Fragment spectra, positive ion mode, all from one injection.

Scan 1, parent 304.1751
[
113.0604	999 (C6H9O2+)
109.0655	630 (C7H9O+)
95.0865	212 (C7H11+)
95.0498	199 (C6H7O+)
81.0705	196 (C6H9+)
173.0608	153 (C11H9O2+)
109.1016	138 (C8H13+)
69.0707	132 (C5H9+)
93.0703	117 (C7H9+)
258.1507	113
57.0707	93 (C4H9+)
67.0550	91 (C5H7+)
286.1086	91
123.1175	91 (C9H15+)
121.1020	88 (C9H13+)
258.1137	85
107.0862	83 (C8H11+)
83.0863	81 (C6H11+)
109.0291	77 (C6H5O2+)
163.0765	73 (C10H11O2+)
81.0344	69 (C5H5O+)
117.0705	69 (C9H9+)
]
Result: Ion formula probably C14H26NO6+. Confidence 0.89. Elutes at 12.9 min.

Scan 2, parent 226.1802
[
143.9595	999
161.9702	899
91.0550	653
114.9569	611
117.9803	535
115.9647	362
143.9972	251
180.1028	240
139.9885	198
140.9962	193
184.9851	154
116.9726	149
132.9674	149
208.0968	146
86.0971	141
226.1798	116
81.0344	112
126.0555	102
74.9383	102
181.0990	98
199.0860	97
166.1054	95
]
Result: Ion formula probably C13H24NO2+. The call may need more than this one scan. Much of the strong signal is not assigned to this ion. Elutes at 12.9 min.

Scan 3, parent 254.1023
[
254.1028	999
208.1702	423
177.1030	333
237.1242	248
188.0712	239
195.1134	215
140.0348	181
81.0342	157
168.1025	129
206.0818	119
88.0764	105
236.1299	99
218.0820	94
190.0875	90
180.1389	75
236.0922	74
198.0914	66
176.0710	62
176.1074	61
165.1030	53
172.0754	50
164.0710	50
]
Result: Ion formula probably C12H16NO5+. Another ion of the same compound would help confirm this. Elutes at 12.8 min.

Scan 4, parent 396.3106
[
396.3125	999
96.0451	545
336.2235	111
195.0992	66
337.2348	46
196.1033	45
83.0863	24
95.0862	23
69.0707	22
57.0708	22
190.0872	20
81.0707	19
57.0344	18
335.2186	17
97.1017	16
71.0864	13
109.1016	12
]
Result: Tentative formulas, best first: C23H42NO4+ 0.66. Under C23H42NO4+: main product ions: 96.0451 C5H6NO+, 95.0862 C7H11+, 83.0863 C6H11+, 69.0707 C5H9+, 57.0708 C4H9+. Elutes at 12.9 min.

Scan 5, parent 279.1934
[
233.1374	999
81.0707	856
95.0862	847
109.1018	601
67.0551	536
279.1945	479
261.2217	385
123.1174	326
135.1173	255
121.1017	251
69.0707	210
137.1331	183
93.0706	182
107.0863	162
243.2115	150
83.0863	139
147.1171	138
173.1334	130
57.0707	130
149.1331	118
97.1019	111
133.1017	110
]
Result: By mass alone: 137.1331 C10H17+, 123.1174 C9H15+, 109.1018 C8H13+, 97.1019 C7H13+, 95.0862 C7H11+, 83.0863 C6H11+, 81.0707 C6H9+, 69.0707 C5H9+, 67.0551 C5H7+, 57.0707 C4H9+. Elutes at 12.8 min.

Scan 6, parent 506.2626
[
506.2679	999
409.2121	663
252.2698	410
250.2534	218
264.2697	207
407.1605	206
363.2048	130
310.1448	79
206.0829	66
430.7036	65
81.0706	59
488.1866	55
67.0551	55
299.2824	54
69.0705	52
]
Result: By mass alone: 81.0706 C6H9+, 69.0705 C5H9+, 67.0551 C5H7+. Elutes at 12.9 min.

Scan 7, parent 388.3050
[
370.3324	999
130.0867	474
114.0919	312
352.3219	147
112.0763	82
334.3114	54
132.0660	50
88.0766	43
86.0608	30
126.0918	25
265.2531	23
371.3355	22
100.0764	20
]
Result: Ion formula probably C21H42NO5+. Another ion of the same compound would help confirm this. Much of the strong signal is not assigned to this ion. Elutes at 12.9 min.

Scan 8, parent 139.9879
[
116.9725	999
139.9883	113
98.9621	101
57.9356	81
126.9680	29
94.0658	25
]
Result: Reads as inorganic or metal-containing ion. Confidence 0.80. Elutes at 12.8 min.

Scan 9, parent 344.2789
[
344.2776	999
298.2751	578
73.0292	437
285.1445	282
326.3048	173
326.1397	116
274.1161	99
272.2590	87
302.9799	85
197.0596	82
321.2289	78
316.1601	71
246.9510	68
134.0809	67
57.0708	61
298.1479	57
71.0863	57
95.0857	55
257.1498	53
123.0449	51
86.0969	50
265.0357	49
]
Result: Losses from the precursor: CH2O2 to 298.2751. By mass alone: 123.0449 C7H7O2+, 95.0857 C7H11+, 86.0969 C5H12N+, 73.0292 C3H5O2+, 71.0863 C5H11+, 57.0708 C4H9+. Elutes at 12.9 min.

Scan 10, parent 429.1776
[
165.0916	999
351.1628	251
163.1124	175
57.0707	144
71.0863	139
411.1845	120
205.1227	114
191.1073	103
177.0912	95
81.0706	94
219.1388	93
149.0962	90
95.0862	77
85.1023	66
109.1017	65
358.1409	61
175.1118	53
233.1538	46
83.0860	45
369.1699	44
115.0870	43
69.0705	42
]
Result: By mass alone: 163.1124 C11H15O+, 109.1017 C8H13+, 95.0862 C7H11+, 81.0706 C6H9+, 71.0863 C5H11+, 57.0707 C4H9+. Elutes at 12.8 min.

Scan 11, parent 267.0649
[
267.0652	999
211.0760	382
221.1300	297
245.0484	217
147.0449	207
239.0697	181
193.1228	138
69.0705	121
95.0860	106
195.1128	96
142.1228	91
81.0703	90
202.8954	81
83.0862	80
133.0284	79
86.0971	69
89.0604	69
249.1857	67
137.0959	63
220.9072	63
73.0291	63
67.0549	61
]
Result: By mass alone: 95.0860 C7H11+, 89.0604 C4H9O2+, 86.0971 C5H12N+, 83.0862 C6H11+, 81.0703 C6H9+, 73.0291 C3H5O2+, 69.0705 C5H9+, 67.0549 C5H7+. Elutes at 12.8 min.

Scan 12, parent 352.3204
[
352.3218	999 (C22H42NO2+ (precursor))
194.1181	227
334.3115	182 (C22H40NO+ (H2O lost))
324.0851	154
138.0555	130
112.0762	116 (C6H10NO+)
114.0917	98 (C6H12NO+)
322.3114	63 (C21H40NO+ (CH2O lost))
88.0764	52 (C4H10NO+)
81.0704	51 (C6H9+)
95.0861	50 (C7H11+)
265.2539	49 (C18H33O+ (C4H9NO lost))
292.0810	49
86.0608	48 (C4H8NO+)
310.1081	47
188.1081	47
69.0705	45 (C5H9+)
109.1016	42 (C8H13+)
216.0658	42
57.0706	38 (C4H9+)
84.0814	36 (C5H10N+)
83.0864	34 (C6H11+)
]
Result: Ion formula probably C22H42NO2+. A better scan would help confirm this. Confidence 0.86. Elutes at 12.9 min.

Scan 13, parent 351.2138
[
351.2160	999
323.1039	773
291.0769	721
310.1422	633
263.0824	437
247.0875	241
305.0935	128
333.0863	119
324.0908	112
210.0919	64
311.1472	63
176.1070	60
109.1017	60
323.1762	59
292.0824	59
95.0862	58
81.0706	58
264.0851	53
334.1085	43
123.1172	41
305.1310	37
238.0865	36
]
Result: Ion formula probably C18H32NaO5+. The call may need more than this one scan. Much of the strong signal is not assigned to this ion. Elutes at 12.9 min.

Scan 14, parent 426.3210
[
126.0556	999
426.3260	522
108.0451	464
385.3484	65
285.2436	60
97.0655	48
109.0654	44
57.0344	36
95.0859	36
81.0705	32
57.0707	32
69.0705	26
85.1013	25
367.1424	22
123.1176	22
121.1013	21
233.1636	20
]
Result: Tentative formulas, best first: C24H44NO5+ 0.89. Under C24H44NO5+: fragments: 285.2436 C17H33O3+, 109.0654 C7H9O+, 97.0655 C6H9O+. Elutes at 12.8 min.

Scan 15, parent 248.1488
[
230.1402	999 (C11H20NO4+ (H2O lost))
248.1506	379 (C11H22NO5+ (precursor))
225.0438	231
124.0874	156
220.0974	137
98.0968	133 (C6H12N+)
230.1185	117
125.0910	109
120.0809	82 (C8H10N+)
230.0824	80
81.0342	73 (C5H5O+)
194.0806	67
121.0846	67
188.1069	67
105.0696	65 (C8H9+)
202.0862	64
202.1230	62
121.1018	59 (C9H13+)
95.0857	59 (C7H11+)
98.0608	58 (C5H8NO+)
91.0546	58 (C7H7+)
95.0493	51 (C6H7O+)
]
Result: C11H22NO5+; most likely C11H21NO5 as [M+H]+. No structure assigned. Confidence 0.78. Elutes at 12.9 min.

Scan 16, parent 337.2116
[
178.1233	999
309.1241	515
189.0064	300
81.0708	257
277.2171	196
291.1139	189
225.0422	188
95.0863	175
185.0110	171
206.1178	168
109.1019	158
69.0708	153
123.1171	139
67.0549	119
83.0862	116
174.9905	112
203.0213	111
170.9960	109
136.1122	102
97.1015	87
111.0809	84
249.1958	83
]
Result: By mass alone: 136.1122 C9H14N+, 123.1171 C9H15+, 111.0809 C7H11O+, 109.1019 C8H13+, 97.1015 C7H13+, 95.0863 C7H11+, 83.0862 C6H11+, 81.0708 C6H9+, 67.0549 C5H7+. Elutes at 12.9 min.

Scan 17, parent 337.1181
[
309.1243	999 (C18H17N2O3+ (CO lost))
337.1182	566 (C19H17N2O4+ (precursor))
81.0707	519 (C6H9+)
189.0062	495
95.0862	397 (C7H11+)
291.1152	310 (C18H15N2O2+ (CH2O2 lost))
109.1017	296
123.1173	274
185.0114	262
225.0425	258 (C13H7NO3+•)
178.1238	256
67.0551	249 (C5H7+)
170.9962	236
83.0863	227
174.9907	217
69.0708	213 (C5H9+)
277.2176	209
102.0921	208
107.0863	188 (C8H11+)
97.1019	184
320.0920	179 (C19H14NO4+ (NH3 lost))
211.0277	170
]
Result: Ion formula probably C19H17N2O4+. Another ion of the same compound would help confirm this. Confidence 0.88. Elutes at 12.8 min.

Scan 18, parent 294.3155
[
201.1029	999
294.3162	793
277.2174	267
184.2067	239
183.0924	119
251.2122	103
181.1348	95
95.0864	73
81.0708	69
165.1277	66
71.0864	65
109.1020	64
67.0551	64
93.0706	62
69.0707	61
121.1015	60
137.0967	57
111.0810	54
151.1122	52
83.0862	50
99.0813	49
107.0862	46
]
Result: Ion formula probably C20H40N+. Another ion of the same compound would help confirm this. Elutes at 12.9 min.

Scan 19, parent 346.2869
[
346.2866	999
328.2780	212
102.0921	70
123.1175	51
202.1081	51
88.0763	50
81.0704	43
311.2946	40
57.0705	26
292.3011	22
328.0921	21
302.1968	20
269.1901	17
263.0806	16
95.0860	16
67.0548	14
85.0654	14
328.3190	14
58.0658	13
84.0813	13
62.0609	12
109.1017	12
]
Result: Losses from the precursor: H2O to 328.2780. By mass alone: 123.1175 C9H15+, 109.1017 C8H13+, 102.0921 C5H12NO+, 95.0860 C7H11+, 88.0763 C4H10NO+, 85.0654 C5H9O+, 84.0813 C5H10N+, 81.0704 C6H9+, 67.0548 C5H7+, 62.0609 C2H8NO+, 58.0658 C3H8N+, 57.0705 C4H9+. Tentative formulas, best first: C20H41ClNO+ 0.14. Elutes at 12.8 min.

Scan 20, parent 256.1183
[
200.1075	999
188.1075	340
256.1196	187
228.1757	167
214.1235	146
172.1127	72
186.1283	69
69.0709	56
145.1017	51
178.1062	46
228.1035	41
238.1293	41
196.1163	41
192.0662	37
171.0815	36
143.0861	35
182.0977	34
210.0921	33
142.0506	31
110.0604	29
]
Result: Ion formula probably C12H18NO5+. Another ion of the same compound would help confirm this. Elutes at 12.8 min.

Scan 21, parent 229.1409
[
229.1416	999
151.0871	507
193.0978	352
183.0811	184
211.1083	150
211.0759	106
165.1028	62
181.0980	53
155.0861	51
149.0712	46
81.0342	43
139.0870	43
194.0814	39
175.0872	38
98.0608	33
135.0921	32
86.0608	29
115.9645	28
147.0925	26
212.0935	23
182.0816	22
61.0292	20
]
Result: By mass alone: 135.0921 C8H11N2+. Elutes at 12.9 min.

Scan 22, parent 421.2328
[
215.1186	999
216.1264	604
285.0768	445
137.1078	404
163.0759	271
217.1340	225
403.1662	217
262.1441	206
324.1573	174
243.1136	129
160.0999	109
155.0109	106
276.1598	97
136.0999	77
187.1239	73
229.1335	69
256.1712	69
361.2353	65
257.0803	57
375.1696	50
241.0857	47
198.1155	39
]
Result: By mass alone: 137.1078 C8H13N2+. Tentative formulas, best first: C22H33N2O6+ 0.28. Elutes at 12.8 min.

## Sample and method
Source given for the study: cereal vinegar sediment (food)
Acquired on: Q Exactive HF-X
Preparation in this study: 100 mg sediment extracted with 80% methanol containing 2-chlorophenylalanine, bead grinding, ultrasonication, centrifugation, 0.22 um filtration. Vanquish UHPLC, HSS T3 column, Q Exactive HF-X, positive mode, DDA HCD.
This injection: extract: 80% methanol; method: positive mode, HSS T3, Q Exactive HF-X; material: cereal vinegar sediment
Data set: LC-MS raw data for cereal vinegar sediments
